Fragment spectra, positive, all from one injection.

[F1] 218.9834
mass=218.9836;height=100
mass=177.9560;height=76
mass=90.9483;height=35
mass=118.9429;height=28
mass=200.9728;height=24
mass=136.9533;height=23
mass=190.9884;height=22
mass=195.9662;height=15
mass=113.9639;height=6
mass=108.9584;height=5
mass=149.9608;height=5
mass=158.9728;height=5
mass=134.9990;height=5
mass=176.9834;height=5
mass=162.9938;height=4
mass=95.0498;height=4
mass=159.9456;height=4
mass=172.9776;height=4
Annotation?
Reads as inorganic or metal-containing ion. Confidence 0.80. Observed at 0.5 min.

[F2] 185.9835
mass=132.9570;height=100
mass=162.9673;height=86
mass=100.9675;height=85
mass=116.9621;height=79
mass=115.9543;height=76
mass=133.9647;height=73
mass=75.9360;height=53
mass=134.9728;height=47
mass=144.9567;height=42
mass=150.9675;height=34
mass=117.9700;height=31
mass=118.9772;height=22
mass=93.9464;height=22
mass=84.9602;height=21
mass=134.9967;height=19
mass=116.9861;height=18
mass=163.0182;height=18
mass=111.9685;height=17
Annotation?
Reads as inorganic or metal-containing ion. Confidence 0.80. Observed at 0.6 min.

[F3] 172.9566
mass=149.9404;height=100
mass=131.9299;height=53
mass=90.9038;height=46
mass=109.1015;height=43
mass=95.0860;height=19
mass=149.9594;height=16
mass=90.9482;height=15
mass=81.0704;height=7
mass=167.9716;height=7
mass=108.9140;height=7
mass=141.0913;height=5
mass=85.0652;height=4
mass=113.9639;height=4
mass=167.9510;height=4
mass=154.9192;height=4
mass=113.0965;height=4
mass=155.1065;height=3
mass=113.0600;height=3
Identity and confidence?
Reads as iron adduct ion (FeC4H6N2Cl+). Confidence 0.94. Observed at 0.6 min.

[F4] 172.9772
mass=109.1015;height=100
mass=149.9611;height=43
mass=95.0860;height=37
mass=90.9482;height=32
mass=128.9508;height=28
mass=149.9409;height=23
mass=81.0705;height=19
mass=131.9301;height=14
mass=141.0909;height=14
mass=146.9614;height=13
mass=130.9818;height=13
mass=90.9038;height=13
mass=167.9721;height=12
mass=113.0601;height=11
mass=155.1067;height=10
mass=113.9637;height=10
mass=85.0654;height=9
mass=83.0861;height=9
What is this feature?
Reads as inorganic or metal-containing ion. A better scan would help confirm this. Confidence 0.78. Observed at 0.8 min.

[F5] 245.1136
mass=245.1134;height=100 [C10H17N2O5+ (precursor)]
mass=186.1001;height=19
mass=230.0899;height=11 [C9H14N2O5+•]
mass=209.0918;height=4 [C10H13N2O3+]
mass=116.0530;height=3
mass=137.0710;height=3 [C7H9N2O+]
mass=172.1157;height=2
mass=199.1084;height=2 [C9H15N2O3+]
mass=197.0919;height=2 [C9H13N2O3+]
mass=150.0789;height=2
mass=204.0881;height=2 [C8H14NO5+]
mass=81.0703;height=1 [C6H9+]
mass=149.9611;height=1
mass=184.0847;height=1
mass=168.0904;height=1
mass=227.1026;height=1 [C10H15N2O4+]
mass=172.9765;height=1
mass=189.0515;height=1
What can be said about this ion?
Likely Palythine, COC1=C(NCC(=O)O)CC(O)(CO)CC1=N (C10H16N2O5, [M+H]+). Confidence 0.77. Observed at 0.8 min.
Candidates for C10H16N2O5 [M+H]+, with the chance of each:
- Palythine, COC1=C(NCC(=O)O)CC(O)(CO)CC1=N (77%)
- not listed (23%)

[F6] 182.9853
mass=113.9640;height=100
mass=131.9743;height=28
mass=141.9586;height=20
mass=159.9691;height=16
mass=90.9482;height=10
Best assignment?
Reads as inorganic or metal-containing ion. Confidence 0.80. Observed at 0.9 min.

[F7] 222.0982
mass=172.1154;height=100 [C9H18NS+]
mass=116.0531;height=80 [C5H10NS+]
mass=222.0977;height=21 [C9H20NOS2+ (precursor)]
mass=204.0875;height=8 [C9H18NS2+]
mass=111.9687;height=7
mass=128.1432;height=6 [C8H18N+]
mass=139.9632;height=5
mass=89.0424;height=5 [C4H9S+]
mass=157.9738;height=3
Best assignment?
[M+H]+ of C9H19NOS2; best candidate, uncertain: hydroxy N,N-dibutylcarbamodithioate, CCCCN(CCCC)C(=S)SO. Confidence 0.54. Observed at 1.1 min.
Candidates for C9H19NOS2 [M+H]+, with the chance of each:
- hydroxy N,N-dibutylcarbamodithioate, CCCCN(CCCC)C(=S)SO (54%)
- not listed (46%)

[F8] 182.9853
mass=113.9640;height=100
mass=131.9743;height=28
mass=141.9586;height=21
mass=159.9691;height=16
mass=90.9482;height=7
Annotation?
Reads as inorganic or metal-containing ion. Confidence 0.80. Observed at 1.4 min.

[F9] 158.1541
mass=158.1540;height=100 [C9H20NO+ (precursor)]
mass=102.0917;height=35 [C5H12NO+]
mass=111.9687;height=11
mass=129.9789;height=3
mass=125.0026;height=1
mass=88.9530;height=1
Identity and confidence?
Likely formula C9H19NO ([M+H]+, ion C9H20NO+). Confidence 0.89. Observed at 1.7 min.

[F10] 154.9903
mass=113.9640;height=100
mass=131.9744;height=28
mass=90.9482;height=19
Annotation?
Reads as inorganic or metal-containing ion. Confidence 0.80. Observed at 1.9 min.

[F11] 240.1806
mass=195.1228;height=100 [C8H19O5+]
mass=89.0603;height=40 [C4H9O2+]
mass=133.0862;height=26
mass=151.0966;height=5 [C6H15O4+ from *OCCOCCOCCO]
mass=177.1125;height=5 [C8H17O4+]
mass=107.0704;height=3
Best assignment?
Likely 3,6,9,12-Tetraoxatetradecan-1-ol, CCOCCOCCOCCOCCO (C10H22O5, [M+NH4]+). Confidence 0.73. Observed at 2.2 min.
Candidates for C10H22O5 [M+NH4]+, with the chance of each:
- 3,6,9,12-Tetraoxatetradecan-1-ol, CCOCCOCCOCCOCCO (73%)
- not listed (27%)

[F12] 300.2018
mass=89.0603;height=100 [C4H9O2+ from *CCOCCO]
mass=133.0860;height=61 [C6H13O3+ from *CCOCCOCCO]
mass=283.1751;height=48 [C12H27O7+]
mass=177.1121;height=16
mass=195.1227;height=4 [C8H19O5+ from *OCCOCCOCCOCCO]
mass=239.1488;height=3
What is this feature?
Likely Hexaethylene glycol, OCCOCCOCCOCCOCCOCCO (C12H26O7, [M+NH4]+). Confidence 0.71. Observed at 2.6 min.
Candidates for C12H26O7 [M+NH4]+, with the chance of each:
- Hexaethylene glycol, OCCOCCOCCOCCOCCOCCO (71%)
- not listed (29%)

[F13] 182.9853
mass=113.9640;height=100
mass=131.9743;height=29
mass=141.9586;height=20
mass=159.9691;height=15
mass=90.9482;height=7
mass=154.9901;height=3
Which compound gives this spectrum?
Reads as inorganic or metal-containing ion. Confidence 0.80. Observed at 3.0 min.

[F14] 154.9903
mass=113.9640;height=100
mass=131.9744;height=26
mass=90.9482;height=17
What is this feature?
Reads as inorganic or metal-containing ion. Confidence 0.80. Observed at 3.2 min.

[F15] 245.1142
mass=245.1140;height=100 [C11H21N2S2+ (precursor)]
mass=116.0532;height=26 [C5H10NS+]
mass=172.1154;height=23 [C9H18NS+]
mass=204.0878;height=12 [C9H18NS2+]
mass=189.0515;height=6 [C7H13N2S2+]
mass=89.0422;height=3 [C4H9S+]
mass=132.9890;height=2 [C3H5N2S2+]
mass=128.1435;height=2 [C8H18N+]
mass=130.0679;height=1 [C6H12NS+]
mass=119.0852;height=1 [C9H11+]
mass=113.9206;height=1
mass=121.1021;height=1 [C9H13+]
mass=196.8313;height=1
mass=225.7784;height=1
mass=131.8620;height=1
Annotation?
Tentative composition C11H21N2S2+. Confidence 0.62. Observed at 3.2 min.

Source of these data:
MS platform: Q Exactive
Preparation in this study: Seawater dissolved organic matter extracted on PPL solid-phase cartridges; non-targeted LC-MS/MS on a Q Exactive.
Run type: pooled QC
Project: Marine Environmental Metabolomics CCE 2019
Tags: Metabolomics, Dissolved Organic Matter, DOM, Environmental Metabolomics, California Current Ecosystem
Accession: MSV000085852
